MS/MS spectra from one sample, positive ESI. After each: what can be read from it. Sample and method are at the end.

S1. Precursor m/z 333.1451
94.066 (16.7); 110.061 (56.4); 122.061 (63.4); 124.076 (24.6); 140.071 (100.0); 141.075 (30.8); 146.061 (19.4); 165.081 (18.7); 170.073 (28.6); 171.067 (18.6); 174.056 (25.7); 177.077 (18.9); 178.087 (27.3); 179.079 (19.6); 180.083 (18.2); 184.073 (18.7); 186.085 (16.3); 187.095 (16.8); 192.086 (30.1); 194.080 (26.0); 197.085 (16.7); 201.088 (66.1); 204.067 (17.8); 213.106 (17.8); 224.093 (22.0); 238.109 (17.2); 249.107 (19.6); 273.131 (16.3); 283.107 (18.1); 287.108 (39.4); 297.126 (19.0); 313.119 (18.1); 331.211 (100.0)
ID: Low-mass fragments fit 122.061 C7H8NO+, 110.061 C6H8NO+, 94.066 C6H8N+. Observed at 255 s.

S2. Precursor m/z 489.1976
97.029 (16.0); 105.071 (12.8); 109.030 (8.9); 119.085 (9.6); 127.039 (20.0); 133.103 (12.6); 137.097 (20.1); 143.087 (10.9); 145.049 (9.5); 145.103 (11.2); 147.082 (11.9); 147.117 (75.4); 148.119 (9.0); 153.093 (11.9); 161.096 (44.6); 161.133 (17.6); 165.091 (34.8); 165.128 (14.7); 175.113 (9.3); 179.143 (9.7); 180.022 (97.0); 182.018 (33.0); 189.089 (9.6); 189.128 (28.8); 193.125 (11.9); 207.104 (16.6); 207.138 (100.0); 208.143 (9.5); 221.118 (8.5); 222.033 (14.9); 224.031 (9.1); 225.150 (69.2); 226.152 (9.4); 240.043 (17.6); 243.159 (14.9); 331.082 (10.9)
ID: Ion formula probably C20H34NaO12+. A better scan would help confirm this. Confidence 0.57. Observed at 256 s.
Fragment ions: 97.029 = C5H5O2+ | 105.071 = C8H9+ | 119.085 = C9H11+ | 127.039 = C6H7O3+ | 137.097 = C9H13O+ | 145.049 = C6H9O4+ | 147.082 = C10H11O+ | 147.117 = C11H15+ | 161.096 = C11H13O+ | 161.133 = C12H17+ | 165.091 = C10H13O2+ | 165.128 = C11H17O+ | 175.113 = C12H15O+ | 179.143 = C12H19O+ | 189.089 = C10H14NaO2+ | 189.128 = C13H17O+ | 207.138 = C13H19O2+ | 221.118 = C13H17O3+ | 225.150 = C13H21O3+ | 240.043 = C14H8O4+•

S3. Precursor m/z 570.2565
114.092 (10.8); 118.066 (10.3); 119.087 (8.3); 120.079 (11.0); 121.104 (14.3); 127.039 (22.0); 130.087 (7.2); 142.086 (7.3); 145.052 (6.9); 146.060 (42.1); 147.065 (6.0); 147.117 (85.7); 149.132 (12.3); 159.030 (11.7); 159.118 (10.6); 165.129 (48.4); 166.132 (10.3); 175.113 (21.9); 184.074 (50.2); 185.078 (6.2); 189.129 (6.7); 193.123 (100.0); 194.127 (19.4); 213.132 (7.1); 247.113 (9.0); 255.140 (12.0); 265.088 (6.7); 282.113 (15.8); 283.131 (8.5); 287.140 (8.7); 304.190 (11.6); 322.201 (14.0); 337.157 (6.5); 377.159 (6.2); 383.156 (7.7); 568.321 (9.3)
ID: Tentative formulas, best first: C27H40NO12+ 0.56. Under C27H40NO12+: fragment formulas: 383.156 C15H27O11+, 377.159 C20H25O7+, 322.201 C18H28NO4+, 304.190 C18H26NO3+, 282.113 C17H16NO3+, 265.088 C17H13O3+, 255.140 C17H19O2+, 247.113 C18H15O+, 193.123 C12H17O2+, 189.129 C13H17O+, 175.113 C12H15O+, 165.129 C11H17O+, 159.118 C12H15+, 159.030 C6H7O5+, 147.117 C11H15+, 127.039 C6H7O3+, 119.087 C9H11+. Observed at 269 s.

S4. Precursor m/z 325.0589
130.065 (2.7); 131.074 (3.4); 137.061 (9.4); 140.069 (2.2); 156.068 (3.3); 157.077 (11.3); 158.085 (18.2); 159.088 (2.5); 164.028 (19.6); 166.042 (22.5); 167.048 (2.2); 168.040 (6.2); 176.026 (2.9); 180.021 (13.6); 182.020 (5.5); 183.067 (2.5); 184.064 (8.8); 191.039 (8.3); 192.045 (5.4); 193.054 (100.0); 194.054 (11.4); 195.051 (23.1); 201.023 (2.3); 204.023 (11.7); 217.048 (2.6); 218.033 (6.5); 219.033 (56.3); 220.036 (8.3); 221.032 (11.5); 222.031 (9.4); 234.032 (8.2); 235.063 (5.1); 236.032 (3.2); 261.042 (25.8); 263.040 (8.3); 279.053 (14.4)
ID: C14H14ClN2O5+; most likely C14H13ClN2O5 as [M+H]+. No structure assigned. Confidence 0.82. Observed at 254 s.
Fragment ions: 137.061 = C8H9O2+ | 157.077 = C10H9N2+ | 158.085 = C10H10N2+• | 164.028 = C9H7ClN+ | 166.042 = C9H9ClN+ | 180.021 = C9H7ClNO+ | 193.054 = C10H10ClN2+ | 219.033 = C11H8ClN2O+ | 221.032 = C10H7NO5+• | 222.031 = C11H9ClNO2+ | 234.032 = C12H9ClNO2+ loss of C2H5NO3 | 235.063 = C12H12ClN2O+ loss of C2H2O4 | 261.042 = C13H10ClN2O2+ loss of CH2O2 + H2O | 279.053 = C13H12ClN2O3+ loss of CH2O2
Structure candidates for C14H13ClN2O5 [M+H]+, most likely first: O=C(O)CC(=O)NC(Cc1c[nH]c2cccc(Cl)c12)C(=O)O (in silico), p=19% | other, p=81%

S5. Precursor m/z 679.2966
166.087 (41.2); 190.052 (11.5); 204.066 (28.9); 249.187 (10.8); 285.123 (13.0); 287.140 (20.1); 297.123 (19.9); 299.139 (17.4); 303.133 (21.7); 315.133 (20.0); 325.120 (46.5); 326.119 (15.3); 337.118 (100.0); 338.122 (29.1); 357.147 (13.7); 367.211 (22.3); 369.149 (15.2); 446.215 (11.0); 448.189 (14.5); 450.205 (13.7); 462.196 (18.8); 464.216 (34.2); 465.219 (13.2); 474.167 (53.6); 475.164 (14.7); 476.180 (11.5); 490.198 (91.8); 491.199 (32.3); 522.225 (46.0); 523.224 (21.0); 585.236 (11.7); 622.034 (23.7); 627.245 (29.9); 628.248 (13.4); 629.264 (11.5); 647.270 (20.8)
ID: Tentatively Hv-NCC-1, COC(=O)C1C(=O)c2c([nH]c(Cc3[nH]c(C=O)c(C)c3CCO)c2C)C1c1[nH]c(CC2NC(=O)C(C(O)CO)=C2C)c(C)c1CCC(=O)O (C35H42N4O10, [M+H]+). Confidence 0.65. Observed at 264 s.
Fragment ions: 166.087 = C9H12NO2+ | 204.066 = C11H10NO3+ | 249.187 = C16H25O2+ | 285.123 = C16H17N2O3+ | 287.140 = C16H19N2O3+ | 297.123 = C14H19NO6+• | 299.139 = C17H19N2O3+ | 303.133 = C16H19N2O4+ | 325.120 = C18H17N2O4+ | 337.118 = C19H17N2O4+ | 357.147 = C19H21N2O5+ | 446.215 = C19H32N3O9+ | 448.189 = C25H26N3O5+ | 450.205 = C25H28N3O5+ | 462.196 = C18H30N4O10+• | 464.216 = C23H32N2O8+• | 474.167 = C26H24N3O6+ | 476.180 = C23H28N2O9+• | 490.198 = C27H28N3O6+ | 522.225 = C28H32N3O7+ | 523.224 = C32H31N2O5+ | 585.236 = C32H33N4O7+ loss of C3H10O3 | 627.245 = C34H35N4O8+ loss of CH8O2 | 629.264 = C34H37N4O8+ loss of CH6O2
Structure candidates for C35H42N4O10 [M+H]+, most likely first: Hv-NCC-1, COC(=O)C1C(=O)c2c([nH]c(Cc3[nH]c(C=O)c(C)c3CCO)c2C)C1c1[nH]c(CC2NC(=O)C(C(O)CO)=C2C)c(C)c1CCC(=O)O, p=65% | other, p=35%

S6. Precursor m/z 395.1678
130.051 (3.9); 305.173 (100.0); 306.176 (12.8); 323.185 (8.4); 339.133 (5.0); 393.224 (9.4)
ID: Tentative formulas, best first: C16H31N2O5S2+ 0.12. Observed at 274 s.

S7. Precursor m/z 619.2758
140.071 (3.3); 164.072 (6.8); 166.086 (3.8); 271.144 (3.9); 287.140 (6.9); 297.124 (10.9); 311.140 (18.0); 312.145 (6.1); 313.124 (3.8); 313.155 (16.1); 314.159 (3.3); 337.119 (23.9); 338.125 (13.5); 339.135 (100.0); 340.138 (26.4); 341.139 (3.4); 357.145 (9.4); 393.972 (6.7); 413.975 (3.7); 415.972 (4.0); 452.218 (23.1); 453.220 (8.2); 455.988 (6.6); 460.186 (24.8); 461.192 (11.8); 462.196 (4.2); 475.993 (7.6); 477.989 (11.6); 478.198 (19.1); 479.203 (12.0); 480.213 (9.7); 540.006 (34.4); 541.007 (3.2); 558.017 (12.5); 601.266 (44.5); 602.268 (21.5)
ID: C33H39N4O8+; most likely C33H38N4O8 as [M+H]+. No structure assigned. Class: Tetrapyrroles and derivatives. Confidence 0.86. Observed at 272 s.
Fragment ions: 164.072 = C9H10NO2+ | 287.140 = C16H19N2O3+ | 297.124 = C17H17N2O3+ | 311.140 = C18H19N2O3+ | 313.155 = C18H21N2O3+ | 337.119 = C19H17N2O4+ | 338.125 = C16H20NO7+ | 339.135 = C19H19N2O4+ | 357.145 = C19H21N2O5+ | 478.198 = C26H28N3O6+ | 480.213 = C26H30N3O6+ | 601.266 = C33H37N4O7+ loss of H2O

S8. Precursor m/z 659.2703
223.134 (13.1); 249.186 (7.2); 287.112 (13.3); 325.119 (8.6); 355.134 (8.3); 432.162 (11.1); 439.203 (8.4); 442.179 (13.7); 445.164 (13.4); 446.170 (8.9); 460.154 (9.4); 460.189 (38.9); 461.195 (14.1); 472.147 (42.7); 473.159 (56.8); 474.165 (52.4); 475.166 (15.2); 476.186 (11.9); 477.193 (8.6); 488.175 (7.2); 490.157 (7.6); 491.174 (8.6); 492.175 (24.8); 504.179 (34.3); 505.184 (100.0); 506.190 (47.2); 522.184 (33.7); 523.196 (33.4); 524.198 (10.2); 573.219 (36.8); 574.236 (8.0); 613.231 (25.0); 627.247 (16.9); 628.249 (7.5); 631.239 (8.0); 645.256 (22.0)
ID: C35H39N4O9+; most likely C35H38N4O9 as [M+H]+. No structure assigned. Class: Tetrapyrroles and derivatives. A better scan would help confirm this. Confidence 0.90. Observed at 272 s.
Fragment ions: 223.134 = C13H19O3+ | 249.186 = C16H25O2+ | 287.112 = C11H17N3O6+• | 325.119 = C18H17N2O4+ | 355.134 = C24H19O3+ | 432.162 = C29H22NO3+ | 439.203 = C28H27N2O3+ | 442.179 = C26H24N3O4+ | 460.154 = C25H22N3O6+ | 460.189 = C26H26N3O5+ | 472.147 = C23H24N2O9+• | 488.175 = C28H26NO7+ | 491.174 = C28H27O8+ | 504.179 = C27H26N3O7+ | 505.184 = C27H27N3O7+• | 523.196 = C29H31O9+ | 573.219 = C34H29N4O5+ loss of CH10O4 | 613.231 = C33H33N4O8+ loss of C2H6O | 627.247 = C34H35N4O8+ loss of CH4O | 645.256 = C34H37N4O9+ loss of CH2
Structure candidates for C35H38N4O9 [M+H]+, most likely first: COC(=O)C1C(=O)c2c([nH]c(Cc3[nH]c(C=O)c(C)c3CCO)c2C)C1c1[nH]c(C=C2NC(=O)C(C3CO3)=C2C)c(C)c1CCC(=O)O (in silico), p=13% | other, p=87%

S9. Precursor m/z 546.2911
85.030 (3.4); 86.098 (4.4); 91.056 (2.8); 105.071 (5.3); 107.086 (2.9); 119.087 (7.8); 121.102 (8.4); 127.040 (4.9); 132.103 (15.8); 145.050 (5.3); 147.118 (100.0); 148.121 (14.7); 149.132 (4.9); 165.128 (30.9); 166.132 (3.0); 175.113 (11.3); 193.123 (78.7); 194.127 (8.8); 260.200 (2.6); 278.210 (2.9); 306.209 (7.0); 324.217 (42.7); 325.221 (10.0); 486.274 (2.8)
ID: C26H44NO11+; most likely C26H43NO11 as [M+H]+. No structure assigned. Confidence 0.82. Observed at 257 s.
Fragment ions: 105.071 = C8H9+ | 119.087 = C9H11+ | 121.102 = C9H13+ | 127.040 = C6H7O3+ | 132.103 = C6H14NO2+ | 145.050 = C6H9O4+ | 147.118 = C11H15+ | 149.132 = C11H17+ | 165.128 = C11H17O+ | 175.113 = C12H15O+ | 193.123 = C12H17O2+ | 306.209 = C18H28NO3+ | 324.217 = C18H30NO4+

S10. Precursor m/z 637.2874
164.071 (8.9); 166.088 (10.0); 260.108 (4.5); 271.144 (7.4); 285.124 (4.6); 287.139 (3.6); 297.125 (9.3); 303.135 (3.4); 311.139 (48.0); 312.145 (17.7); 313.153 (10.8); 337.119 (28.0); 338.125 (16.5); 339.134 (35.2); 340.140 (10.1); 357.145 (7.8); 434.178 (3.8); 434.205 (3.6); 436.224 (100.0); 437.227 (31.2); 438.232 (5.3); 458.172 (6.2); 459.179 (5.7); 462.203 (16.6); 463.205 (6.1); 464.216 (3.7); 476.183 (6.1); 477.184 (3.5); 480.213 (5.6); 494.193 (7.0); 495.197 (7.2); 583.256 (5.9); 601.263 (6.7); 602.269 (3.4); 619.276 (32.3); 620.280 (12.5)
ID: Ion formula probably C33H41N4O9+. Confidence 0.59. Observed at 262 s.
Fragment ions: 164.071 = C9H10NO2+ | 166.088 = C9H12NO2+ | 260.108 = C18H14NO+ | 271.144 = C16H19N2O2+ | 285.124 = C16H17N2O3+ | 297.125 = C17H17N2O3+ | 311.139 = C18H19N2O3+ | 313.153 = C13H21N4O5+ | 337.119 = C19H17N2O4+ | 338.125 = C16H20NO7+ | 339.134 = C19H19N2O4+ | 357.145 = C19H21N2O5+ | 436.224 = C25H30N3O4+ | 458.172 = C26H24N3O5+ | 459.179 = C23H27N2O8+ | 462.203 = C26H28N3O5+ | 476.183 = C26H26N3O6+ | 480.213 = C26H30N3O6+ | 494.193 = C26H28N3O7+ | 583.256 = C33H35N4O6+ loss of 3 H2O | 619.276 = C33H39N4O8+ loss of H2O
Structure candidates for C33H40N4O9 [M+H]+, most likely first: C=CC1=C(C)C(=O)NC1(O)Cc1[nH]c(CC2=C(C)C3C(=O)C(=O)C(=C4NC(C(=O)O)C(C)C4CCC(=O)O)C3N2)c(CC)c1CO, p=21% | C=CC1=C(C)C(=O)NC1(O)Cc1[nH]c(Cc2[nH]c3c(c2CO)C(=O)CC3=C2NC(C(=O)O)C(C)C2CCC(=O)O)c(CC)c1CO (in silico), p=3% | other, p=76%

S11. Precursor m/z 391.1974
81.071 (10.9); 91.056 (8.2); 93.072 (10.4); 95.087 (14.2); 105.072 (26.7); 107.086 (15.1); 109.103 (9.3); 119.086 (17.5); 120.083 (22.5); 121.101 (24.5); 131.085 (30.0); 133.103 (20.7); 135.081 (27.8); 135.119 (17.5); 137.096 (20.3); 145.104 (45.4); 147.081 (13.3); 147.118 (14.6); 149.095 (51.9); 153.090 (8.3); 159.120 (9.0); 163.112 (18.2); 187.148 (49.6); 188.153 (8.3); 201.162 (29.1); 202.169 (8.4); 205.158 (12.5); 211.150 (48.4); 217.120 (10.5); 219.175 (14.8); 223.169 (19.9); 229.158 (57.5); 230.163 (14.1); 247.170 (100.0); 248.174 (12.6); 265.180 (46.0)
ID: Low-mass fragments fit 147.118 C11H15+, 131.085 C10H11+, 119.086 C9H11+, 107.086 C8H11+, 81.071 C6H9+. Observed at 257 s.

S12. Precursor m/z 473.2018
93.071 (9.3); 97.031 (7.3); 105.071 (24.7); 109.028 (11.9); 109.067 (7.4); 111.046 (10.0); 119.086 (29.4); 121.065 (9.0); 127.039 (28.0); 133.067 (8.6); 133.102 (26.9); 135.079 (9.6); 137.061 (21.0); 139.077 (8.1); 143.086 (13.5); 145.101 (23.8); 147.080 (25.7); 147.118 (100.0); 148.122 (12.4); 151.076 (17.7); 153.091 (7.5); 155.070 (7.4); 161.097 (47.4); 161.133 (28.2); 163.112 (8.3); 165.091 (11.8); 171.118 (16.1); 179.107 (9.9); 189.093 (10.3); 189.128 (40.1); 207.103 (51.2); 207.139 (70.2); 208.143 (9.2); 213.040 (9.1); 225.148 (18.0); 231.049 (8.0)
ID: Ion formula probably C22H33O11+. Confidence 0.78. Observed at 256 s.
Fragment ions: 105.071 = C8H9+ | 109.028 = C6H5O2+ | 119.086 = C9H11+ | 121.065 = C8H9O+ | 127.039 = C6H7O3+ | 133.102 = C10H13+ | 137.061 = C8H9O2+ | 139.077 = C8H11O2+ | 143.086 = C11H11+ | 145.101 = C11H13+ | 147.080 = C10H11O+ | 147.118 = C11H15+ | 151.076 = C9H11O2+ | 155.070 = C8H11O3+ | 161.097 = C11H13O+ | 161.133 = C12H17+ | 163.112 = C11H15O+ | 165.091 = C10H13O2+ | 171.118 = C13H15+ | 179.107 = C11H15O2+ | 189.093 = C12H13O2+ | 189.128 = C13H17O+ | 207.103 = C12H15O3+ | 207.139 = C13H19O2+ | 213.040 = C9H9O6+

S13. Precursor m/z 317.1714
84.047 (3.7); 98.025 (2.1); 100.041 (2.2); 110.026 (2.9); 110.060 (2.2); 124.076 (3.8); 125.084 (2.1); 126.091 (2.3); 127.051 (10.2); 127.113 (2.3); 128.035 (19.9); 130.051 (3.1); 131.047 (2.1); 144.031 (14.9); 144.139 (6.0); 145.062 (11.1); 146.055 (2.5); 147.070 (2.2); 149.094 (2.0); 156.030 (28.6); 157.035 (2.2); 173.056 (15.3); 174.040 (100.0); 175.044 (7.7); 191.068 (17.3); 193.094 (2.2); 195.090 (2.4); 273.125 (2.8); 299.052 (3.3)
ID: C14H25N2O6+; most likely C14H24N2O6 as [M+H]+. No structure assigned. Confidence 0.78. Observed at 270 s.
Fragment ions: 127.051 = C5H7N2O2+ | 128.035 = C5H6NO3+ | 144.031 = C5H6NO4+ | 144.139 = C8H18NO+ | 145.062 = C5H9N2O3+ | 156.030 = C6H6NO4+ | 173.056 = C6H9N2O4+ | 174.040 = C6H8NO5+ | 191.068 = C6H11N2O5+

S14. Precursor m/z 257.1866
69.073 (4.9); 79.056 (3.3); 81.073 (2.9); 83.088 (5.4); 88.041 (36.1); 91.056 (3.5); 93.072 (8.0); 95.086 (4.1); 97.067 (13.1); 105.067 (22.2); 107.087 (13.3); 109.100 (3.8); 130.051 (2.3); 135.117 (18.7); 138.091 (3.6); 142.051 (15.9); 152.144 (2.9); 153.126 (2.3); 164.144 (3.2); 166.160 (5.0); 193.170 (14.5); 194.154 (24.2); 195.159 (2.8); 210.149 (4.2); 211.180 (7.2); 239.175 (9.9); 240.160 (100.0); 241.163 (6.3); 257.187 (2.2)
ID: C13H25N2O3+; most likely C13H24N2O3 as [M+H]+. No structure assigned. Confidence 0.83. Observed at 273 s.
Fragment ions: 95.086 = C7H11+ | 105.067 = C3H9N2O2+ | 107.087 = C8H11+ | 135.117 = C10H15+ | 142.051 = C6H8NO3+ | 166.160 = C11H20N+ loss of C2H5NO3 | 193.170 = C12H21N2+ loss of CH2O2 + H2O | 194.154 = C12H20NO+ loss of CH5NO2 | 210.149 = C12H20NO2+ loss of CH5NO | 240.160 = C13H22NO3+ loss of NH3 | 257.187 = C13H25N2O3+ (precursor)

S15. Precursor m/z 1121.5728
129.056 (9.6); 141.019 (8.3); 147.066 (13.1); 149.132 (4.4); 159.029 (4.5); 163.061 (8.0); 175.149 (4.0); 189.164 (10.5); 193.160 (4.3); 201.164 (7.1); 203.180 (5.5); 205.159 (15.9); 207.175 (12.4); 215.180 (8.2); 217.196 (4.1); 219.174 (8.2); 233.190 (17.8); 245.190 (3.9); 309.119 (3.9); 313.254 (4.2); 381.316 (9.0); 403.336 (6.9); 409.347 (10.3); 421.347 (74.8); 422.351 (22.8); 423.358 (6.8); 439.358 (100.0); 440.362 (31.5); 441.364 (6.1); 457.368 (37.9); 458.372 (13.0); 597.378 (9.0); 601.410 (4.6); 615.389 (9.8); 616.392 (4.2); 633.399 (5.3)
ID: Tentatively CC1OC(OC2C(OC3C(OC4CCC5(C)C(CCC6(C)C5CC=C5C7CC(C)(C)C(O)C(OC8OC(CO)C(O)C(O)C8O)C7(C)CCC56C)C4(C)CO)OC(C(=O)O)C(O)C3O)OC(CO)C(O)C2O)C(O)C(O)C1O or a related isomer (C54H88O24, [M+H]+). Class: Prenol lipids. Confidence 0.52. Observed at 267 s.
Fragment ions: 129.056 = C6H9O3+ | 141.019 = C6H5O4+ | 147.066 = C6H11O4+ | 149.132 = C11H17+ | 159.029 = C6H7O5+ | 163.061 = C6H11O5+ | 175.149 = C13H19+ | 189.164 = C14H21+ | 193.160 = C13H21O+ | 201.164 = C15H21+ | 203.180 = C15H23+ | 205.159 = C14H21O+ | 207.175 = C14H23O+ | 215.180 = C16H23+ | 217.196 = C16H25+ | 219.174 = C15H23O+ | 233.190 = C16H25O+ | 313.254 = C22H33O+ | 381.316 = C27H41O+ | 403.336 = C30H43+ | 409.347 = C29H45O+ | 421.347 = C30H45O+ | 439.358 = C30H47O2+ | 457.368 = C30H49O3+ | 633.399 = C36H57O9+

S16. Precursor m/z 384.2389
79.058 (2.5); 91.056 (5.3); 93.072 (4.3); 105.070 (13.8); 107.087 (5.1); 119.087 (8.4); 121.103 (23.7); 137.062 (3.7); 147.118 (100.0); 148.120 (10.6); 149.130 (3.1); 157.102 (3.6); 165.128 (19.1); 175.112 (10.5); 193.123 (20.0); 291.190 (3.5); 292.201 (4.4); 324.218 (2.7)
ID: Ion formula probably C20H34NO6+. Confidence 0.83. Observed at 278 s.
Fragment ions: 105.070 = C8H9+ | 107.087 = C8H11+ | 121.103 = C9H13+ | 147.118 = C11H15+ | 165.128 = C11H17O+ | 175.112 = C12H15O+ | 193.123 = C12H17O2+

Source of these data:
Source given for the study: food metagenome
MS platform: maXis
Study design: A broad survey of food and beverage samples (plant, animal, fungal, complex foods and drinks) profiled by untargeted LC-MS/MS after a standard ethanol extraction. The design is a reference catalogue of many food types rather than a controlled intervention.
Sample metadata: method: C18 reverse phase UHPLC, ESI positive, Bruker maXis impact HD; extract: ethanol-water (19:1); setting: solid material, frozen; material: Mung_beans_NS_as_to_fat_added_in_cooking; food category: food_source_plant
Data set: GFOP - Food - Beverage - Data set 1
MassIVE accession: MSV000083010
